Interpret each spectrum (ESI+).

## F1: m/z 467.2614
{79.0564, 3 | 205.1940, 5 "C15H25+" | 227.2008, 72 "C14H27O2+" | 228.2023, 8 | 229.2057, 3 | 231.2077, 4 | 287.1968, 4 "C17H28NaO2+" | 347.2175, 16 "C19H32NaO4+" | 348.2285, 5 | 407.2394, 17 "C21H36NaO6+ loss of C2H4O2" | 408.2443, 6 | 464.2812, 6 | 465.2804, 13 | 467.2624, 100 "precursor"}
Annotation: Likely formula C23H40O8 ([M+Na]+, ion C23H40NaO8+). tR 382 s.

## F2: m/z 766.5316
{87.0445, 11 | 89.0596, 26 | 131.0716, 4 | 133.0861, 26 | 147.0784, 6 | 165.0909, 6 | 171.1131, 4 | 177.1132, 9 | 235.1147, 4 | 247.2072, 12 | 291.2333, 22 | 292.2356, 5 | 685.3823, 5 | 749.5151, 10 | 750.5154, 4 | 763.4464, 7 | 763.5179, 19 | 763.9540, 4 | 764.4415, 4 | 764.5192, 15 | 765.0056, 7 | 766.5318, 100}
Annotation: Ion formula probably C39H76NO13+. A better scan would help confirm this. tR 382 s.

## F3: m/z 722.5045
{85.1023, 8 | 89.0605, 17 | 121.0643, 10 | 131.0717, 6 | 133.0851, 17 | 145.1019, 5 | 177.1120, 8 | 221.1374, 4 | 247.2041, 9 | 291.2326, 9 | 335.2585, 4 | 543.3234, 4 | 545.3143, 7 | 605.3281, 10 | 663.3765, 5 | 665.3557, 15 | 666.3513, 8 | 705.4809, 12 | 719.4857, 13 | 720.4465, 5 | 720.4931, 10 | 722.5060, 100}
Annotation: The ion is C37H72NO12+. tR 382 s.

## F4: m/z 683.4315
{89.0605, 3 "C4H9O2+" | 133.0855, 3 | 171.0603, 1 | 177.1137, 2 | 186.0868, 1 | 199.1227, 1 | 200.1016, 1 | 227.2008, 6 "C14H27O2+" | 228.2033, 1 | 230.1114, 1 | 265.1646, 1 "C12H25O6+" | 589.4517, 1 | 597.3198, 1 "C29H50NaO11+ loss of C6H14" | 598.3267, 1 | 636.9109, 1 | 676.9462, 1 | 677.4565, 1 | 680.4828, 2 | 680.9365, 2 | 681.3638, 1 | 681.4432, 1 | 683.4332, 100 "precursor"}
Annotation: Ion formula probably C35H64NaO11+. tR 382 s.
Possible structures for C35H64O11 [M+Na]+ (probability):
- CCCCCCCCCc1ccc(OCCOCCOCCOCCOCCOCCOCCOCCOCCOCCO)cc1, p=0.38
- CCCCCCCCCc1ccccc1OCCOCCOCCOCCOCCOCCOCCOCCOCCOCCO, p=0.03
- not listed, p=0.59

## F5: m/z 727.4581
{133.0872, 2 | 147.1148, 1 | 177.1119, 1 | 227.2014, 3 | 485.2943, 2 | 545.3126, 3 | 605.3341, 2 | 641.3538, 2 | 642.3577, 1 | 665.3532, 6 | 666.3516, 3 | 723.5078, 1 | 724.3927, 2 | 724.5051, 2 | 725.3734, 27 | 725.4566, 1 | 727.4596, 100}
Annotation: The ion is C37H68NaO12+. This ion alone may not settle the call. tR 382 s.

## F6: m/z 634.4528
{85.1007, 6 "C6H13+ (*CCCCCC)" | 87.0430, 4 "C4H7O2+" | 89.0598, 23 "C4H9O2+ (*CCOCCO)" | 121.0631, 7 | 133.0851, 35 | 147.0801, 4 "C10H11O+" | 163.1063, 4 | 177.1121, 5 | 221.1419, 4 "C13H19NO2+•" | 247.2048, 20 "C17H27O+ (*CCOc1ccc(CCCCCCCCC)cc1)" | 248.2110, 7 | 291.2329, 20 "C19H31O2+ (*CCOCCOc1ccc(CCCCCCCCC)cc1)" | 323.2574, 5 "C20H35O3+ (*COCCOCCOc1ccc(CCCCCCCCC)cc1)" | 517.3115, 4 | 557.3295, 8 | 577.3328, 5 | 579.3070, 4 | 617.4224, 22 "C33H61O10+ loss of NH3" | 618.4279, 10 | 631.4349, 16 | 632.4071, 11 | 634.4519, 100 "precursor"}
Annotation: [M+NH4]+ of C33H60O10, probably Nonoxynol-9, CCCCCCCCCc1ccc(OCCOCCOCCOCCOCCOCCOCCOCCOCCO)cc1. tR 383 s.
Possible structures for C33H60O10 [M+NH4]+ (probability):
- Nonoxynol-9, CCCCCCCCCc1ccc(OCCOCCOCCOCCOCCOCCOCCOCCOCCO)cc1, p=0.78
- CCCCCCC(C)(C)c1ccc(OCCOCCOCCOCCOCCOCCOCCOCCOCCO)cc1, p=0.07
- CCC(C)CCC(CC)c1ccc(OCCOCCOCCOCCOCCOCCOCCOCCOCCO)cc1, p=0.03
- not listed, p=0.12

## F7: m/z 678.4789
{85.1004, 5 "C6H13+" | 89.0599, 24 "C4H9O2+" | 119.0852, 3 "C9H11+" | 121.0650, 4 "C8H9O+" | 133.0861, 25 | 147.0777, 3 | 167.1073, 3 "C10H15O2+" | 177.1135, 9 | 178.1183, 3 | 221.1402, 5 "C13H19NO2+•" | 247.2014, 11 | 254.1414, 3 | 291.2309, 25 "C19H31O2+" | 331.1706, 3 "C23H23O2+" | 407.2025, 5 | 597.3164, 4 | 661.4489, 20 "C35H65O11+ loss of NH3" | 662.4524, 5 | 675.4100, 5 | 675.4680, 13 | 676.4706, 10 | 678.4792, 100 "precursor"}
Annotation: Ion formula probably C35H68NO11+. tR 383 s.

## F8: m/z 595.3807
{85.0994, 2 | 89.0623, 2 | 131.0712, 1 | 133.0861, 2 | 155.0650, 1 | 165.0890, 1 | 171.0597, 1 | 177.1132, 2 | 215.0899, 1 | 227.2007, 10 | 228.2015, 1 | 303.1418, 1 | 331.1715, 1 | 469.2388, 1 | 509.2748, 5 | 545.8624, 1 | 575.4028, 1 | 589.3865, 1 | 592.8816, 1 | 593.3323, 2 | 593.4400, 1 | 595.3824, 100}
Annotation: The ion is C31H56NaO9+. This ion alone may not settle the call. tR 384 s.

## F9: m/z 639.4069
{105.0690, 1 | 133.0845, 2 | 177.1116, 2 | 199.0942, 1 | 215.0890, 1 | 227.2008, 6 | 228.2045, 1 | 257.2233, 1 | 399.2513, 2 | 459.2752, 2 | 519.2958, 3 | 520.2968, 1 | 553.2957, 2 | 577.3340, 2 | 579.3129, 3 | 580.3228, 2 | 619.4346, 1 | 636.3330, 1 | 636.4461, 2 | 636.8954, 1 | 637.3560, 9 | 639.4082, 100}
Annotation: Ion formula probably C33H60NaO10+. A better scan would help confirm this. tR 384 s.

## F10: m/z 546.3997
{89.0590, 28 | 121.0649, 10 "C8H9O+" | 133.0862, 24 | 134.0914, 4 | 147.0784, 4 | 155.0993, 4 | 165.0921, 11 | 177.1134, 7 | 231.2079, 5 | 247.2055, 23 "C17H27O+" | 248.2090, 6 | 291.2329, 19 "C19H31O2+" | 296.1946, 5 | 351.2512, 7 | 403.2334, 17 "C20H35O8+" | 411.2794, 6 | 471.2982, 12 | 529.3730, 62 "C29H53O8+ loss of NH3" | 530.3760, 19 | 531.3837, 4 | 544.3474, 5 | 546.4009, 100 "precursor"}
Annotation: Tentatively CCCCCCCCCc1ccc(OCCOCCOCCOCCOCCOCCOCCO)cc1 or a related isomer (C29H52O8, [M+NH4]+). tR 385 s.
Possible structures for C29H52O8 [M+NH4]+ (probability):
- CCCCCCC(C)(C)c1ccc(OCCOCCOCCOCCOCCOCCOCCO)cc1, p=0.21
- CCCCCCCCCc1ccc(OCCOCCOCCOCCOCCOCCOCCO)cc1, p=0.12
- not listed, p=0.67

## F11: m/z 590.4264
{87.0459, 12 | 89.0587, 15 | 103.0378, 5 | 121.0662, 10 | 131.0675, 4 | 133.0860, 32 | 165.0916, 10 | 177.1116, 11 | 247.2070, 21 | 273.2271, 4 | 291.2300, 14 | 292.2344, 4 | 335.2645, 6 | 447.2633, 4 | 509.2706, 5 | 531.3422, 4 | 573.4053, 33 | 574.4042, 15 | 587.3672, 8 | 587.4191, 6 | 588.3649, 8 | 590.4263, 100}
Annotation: The ion is C31H60NO9+. A better scan would help confirm this. tR 385 s.

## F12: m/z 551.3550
{89.0582, 2 | 119.0864, 2 | 133.0879, 4 | 147.1182, 2 | 161.1327, 1 "C12H17+" | 175.1471, 2 "C13H19+" | 210.1196, 1 | 227.2009, 9 "C14H27O2+" | 231.2132, 4 | 287.1501, 1 "C14H23O6+" | 373.2347, 2 "C21H34NaO4+" | 431.2762, 1 | 433.2558, 7 "C23H38NaO6+" | 465.2480, 2 | 471.2963, 2 "C25H43O8+ loss of C4H9Na" | 491.2975, 2 "C26H44NaO7+ loss of C3H8O" | 493.2773, 8 "C25H42NaO8+ loss of C4H10" | 494.2731, 1 | 504.3306, 1 | 542.8930, 1 | 549.2996, 2 | 551.3553, 100 "precursor"}
Annotation: Ion formula probably C29H52NaO8+. This ion alone may not settle the call. tR 386 s.

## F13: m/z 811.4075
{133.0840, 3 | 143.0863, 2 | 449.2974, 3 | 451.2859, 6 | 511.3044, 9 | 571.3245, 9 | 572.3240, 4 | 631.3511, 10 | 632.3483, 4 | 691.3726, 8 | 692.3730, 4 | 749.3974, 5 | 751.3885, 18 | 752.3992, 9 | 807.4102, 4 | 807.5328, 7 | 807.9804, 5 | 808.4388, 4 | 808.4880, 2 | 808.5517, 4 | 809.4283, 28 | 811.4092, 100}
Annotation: Ion formula probably C39H64NaO16+. A better scan would help confirm this. tR 388 s.

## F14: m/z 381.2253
{83.0097, 3 "C2H4NaO2+" | 83.0475, 2 "C3H8NaO+" | 89.0618, 3 | 91.0539, 3 "C7H7+" | 95.0858, 12 "C7H11+" | 109.0987, 12 | 114.1053, 4 | 123.1131, 5 | 179.1786, 6 "C13H23+" | 180.1789, 4 | 181.1539, 3 | 218.1653, 3 | 229.1989, 2 | 245.0270, 2 | 299.2591, 2 | 301.0265, 2 | 321.2068, 13 "C19H29O4+ loss of H5NaO2" | 323.1243, 4 | 378.1339, 2 | 379.1837, 3 | 379.2427, 14 | 381.2252, 100 "precursor"}
Annotation: Likely formula C19H34O6 ([M+Na]+, ion C19H34NaO6+). A better scan would help confirm this. tR 389 s.

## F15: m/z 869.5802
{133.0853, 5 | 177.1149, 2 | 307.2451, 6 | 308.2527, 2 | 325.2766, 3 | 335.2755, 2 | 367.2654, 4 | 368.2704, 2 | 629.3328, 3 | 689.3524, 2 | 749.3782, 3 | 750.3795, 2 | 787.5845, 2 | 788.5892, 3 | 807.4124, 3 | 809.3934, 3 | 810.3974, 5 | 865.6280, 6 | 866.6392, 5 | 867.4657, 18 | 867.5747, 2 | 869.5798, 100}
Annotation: Ion formula probably C42H86NaO16+. This ion alone may not settle the call. tR 389 s.

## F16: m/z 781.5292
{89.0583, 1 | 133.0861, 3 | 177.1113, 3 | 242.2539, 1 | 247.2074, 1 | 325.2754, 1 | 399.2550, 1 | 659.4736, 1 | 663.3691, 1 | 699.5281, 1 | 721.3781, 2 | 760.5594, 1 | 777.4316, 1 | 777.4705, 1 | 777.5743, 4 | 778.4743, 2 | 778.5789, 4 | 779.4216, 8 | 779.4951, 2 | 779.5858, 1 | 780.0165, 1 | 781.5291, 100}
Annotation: Ion formula probably C38H78NaO14+. This ion alone may not settle the call. tR 390 s.

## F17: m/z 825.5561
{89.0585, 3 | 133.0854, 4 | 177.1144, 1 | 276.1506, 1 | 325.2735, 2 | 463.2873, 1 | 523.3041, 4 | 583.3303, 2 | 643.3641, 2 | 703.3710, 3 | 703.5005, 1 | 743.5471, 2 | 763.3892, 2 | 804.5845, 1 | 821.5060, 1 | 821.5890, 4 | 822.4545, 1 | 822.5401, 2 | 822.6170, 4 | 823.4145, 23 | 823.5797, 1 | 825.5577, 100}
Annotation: Ion formula probably C40H82NaO15+. This ion alone may not settle the call. tR 390 s.

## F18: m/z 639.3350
{85.1017, 3 "C6H13+" | 89.0589, 5 "C4H9O2+" | 119.0877, 2 | 133.0854, 4 | 145.1010, 3 "C11H13+" | 173.1356, 4 | 187.1497, 2 | 227.2006, 5 "C14H27O2+" | 248.1317, 3 | 257.2269, 5 "C19H29+" | 339.2219, 3 | 399.2529, 5 | 457.2961, 3 "C28H41O5+" | 459.2703, 6 "C25H40NaO6+" | 517.3154, 4 | 519.2920, 17 | 520.2917, 4 | 577.3365, 6 "C30H50NaO9+ loss of CH2O3" | 579.3153, 21 | 580.3246, 6 "C31H48O10+•" | 637.3568, 20 | 639.3358, 100 "precursor"}
Annotation: Ion formula probably C31H52NaO12+. A better scan would help confirm this. tR 391 s.

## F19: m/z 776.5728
{87.0426, 5 | 89.0600, 21 "C4H9O2+" | 117.0888, 4 | 133.0836, 26 | 175.0937, 4 | 177.1120, 10 | 208.1424, 3 | 227.2016, 7 | 247.2083, 4 | 257.2457, 4 "C16H33O2+" | 303.2288, 4 | 311.2802, 3 | 415.3183, 3 "C27H43O3+" | 659.4740, 4 "C36H67O10+" | 677.4820, 33 "C36H69O11+ loss of C2H13NO3" | 678.4818, 14 | 699.5219, 7 "C36H75O12+ loss of C2H7NO2" | 748.4395, 3 | 759.5495, 5 "C38H79O14+ loss of NH3" | 773.4758, 3 | 774.4830, 8 | 776.5722, 100 "precursor"}
Annotation: Ion formula probably C38H82NO14+. tR 391 s.
Possible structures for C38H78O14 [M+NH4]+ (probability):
- CCCCCCCCCCCCOCCOCCOCCOCCOCCOCCOCCOCCOCCOCCOCCOCCOCCO, p=0.20
- not listed, p=0.80

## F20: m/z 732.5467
{83.0871, 3 | 85.1021, 5 | 87.0439, 4 "C4H7O2+" | 89.0596, 25 "C4H9O2+" | 111.1144, 3 | 113.1305, 4 | 133.0871, 21 | 157.1067, 4 | 177.1136, 16 | 187.1482, 6 "C14H19+" | 227.2024, 5 | 257.2471, 4 "C16H33O2+" | 303.2328, 3 "C20H31O2+" | 377.2642, 4 | 437.2595, 3 | 491.3431, 3 | 615.4442, 4 "C34H63O9+" | 633.4561, 15 "C34H65O10+ loss of C2H13NO3" | 634.4529, 8 "C33H64NO10+ loss of C3H14O3" | 715.5215, 12 "C36H75O13+ loss of NH3" | 716.5304, 6 | 732.5443, 100 "precursor"}
Annotation: Ion formula probably C36H78NO13+. tR 391 s.

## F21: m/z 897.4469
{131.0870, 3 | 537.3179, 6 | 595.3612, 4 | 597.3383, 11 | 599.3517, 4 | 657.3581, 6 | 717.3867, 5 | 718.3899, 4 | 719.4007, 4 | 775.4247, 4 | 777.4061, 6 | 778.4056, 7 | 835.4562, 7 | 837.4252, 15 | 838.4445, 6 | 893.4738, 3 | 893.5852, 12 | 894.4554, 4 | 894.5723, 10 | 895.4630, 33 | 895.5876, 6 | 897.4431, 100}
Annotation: Ion formula probably C43H70NaO18+. A better scan would help confirm this. tR 392 s.

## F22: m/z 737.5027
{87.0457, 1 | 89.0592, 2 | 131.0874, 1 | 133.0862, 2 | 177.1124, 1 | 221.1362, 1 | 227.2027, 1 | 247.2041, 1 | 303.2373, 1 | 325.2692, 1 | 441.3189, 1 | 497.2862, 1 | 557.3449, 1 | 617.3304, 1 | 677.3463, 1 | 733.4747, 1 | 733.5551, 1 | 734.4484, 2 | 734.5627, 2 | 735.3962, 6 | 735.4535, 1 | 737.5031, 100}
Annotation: Ion formula probably C36H74NaO13+. This ion alone may not settle the call. tR 392 s.

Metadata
Organism or sample type: Homo sapiens
Instrument: maXis
Study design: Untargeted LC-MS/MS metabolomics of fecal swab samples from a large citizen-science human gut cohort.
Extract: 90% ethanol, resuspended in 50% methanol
Material: feces
Title: AmericanGut3K dataset
MassIVE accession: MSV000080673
